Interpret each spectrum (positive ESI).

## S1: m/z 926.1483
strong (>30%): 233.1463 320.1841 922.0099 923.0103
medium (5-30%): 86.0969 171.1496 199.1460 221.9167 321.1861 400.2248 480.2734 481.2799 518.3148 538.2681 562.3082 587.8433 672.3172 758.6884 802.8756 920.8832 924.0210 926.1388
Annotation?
Small ions: 171.1496 C9H19N2O+, 86.0969 C5H12N+. No confident formula. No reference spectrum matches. RT 4.3 min.

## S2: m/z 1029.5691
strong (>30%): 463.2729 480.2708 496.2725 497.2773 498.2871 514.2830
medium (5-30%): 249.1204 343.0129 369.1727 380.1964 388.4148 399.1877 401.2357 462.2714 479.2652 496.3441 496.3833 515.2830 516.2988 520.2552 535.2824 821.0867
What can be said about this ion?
Tentative composition C52H87N2O14S2+. What was isolated is the M+2 isotope of that ion. Confidence 0.67. RT 4.5 min.

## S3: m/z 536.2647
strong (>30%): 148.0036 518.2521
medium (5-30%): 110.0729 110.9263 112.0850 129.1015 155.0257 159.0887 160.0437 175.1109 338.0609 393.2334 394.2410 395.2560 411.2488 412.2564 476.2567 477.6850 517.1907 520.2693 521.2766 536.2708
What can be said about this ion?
C26H43NNaO7S+; most likely C26H43NO7S as [M+Na]+. No structure assigned. Likely class: Steroids and steroid derivatives. Confidence 0.77. RT 4.6 min.

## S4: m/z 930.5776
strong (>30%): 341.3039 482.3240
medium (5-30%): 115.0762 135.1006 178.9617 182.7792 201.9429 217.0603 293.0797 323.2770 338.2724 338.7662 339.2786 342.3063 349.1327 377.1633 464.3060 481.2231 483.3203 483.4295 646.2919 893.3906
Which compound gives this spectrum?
Small ions: 135.1006 C6H15O3+, 115.0762 C6H11O2+. No confident formula. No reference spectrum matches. RT 7.3 min.

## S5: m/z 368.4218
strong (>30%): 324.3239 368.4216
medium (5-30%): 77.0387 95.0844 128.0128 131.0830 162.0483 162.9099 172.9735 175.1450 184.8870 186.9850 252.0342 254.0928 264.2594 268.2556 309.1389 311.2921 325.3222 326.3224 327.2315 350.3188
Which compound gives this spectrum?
Small ions: 77.0387 C6H5+. No confident formula. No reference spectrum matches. RT 9.4 min.

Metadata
Species: Mus musculus
MS platform: maXis
Sex: female
Method: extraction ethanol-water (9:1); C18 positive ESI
Genotype: germ free
Health: healthy
Extract: ethanol-water (9:1)
Project: 3D Germ Free and Specific Pathogen Free Mice
Keywords: mouse
Accession: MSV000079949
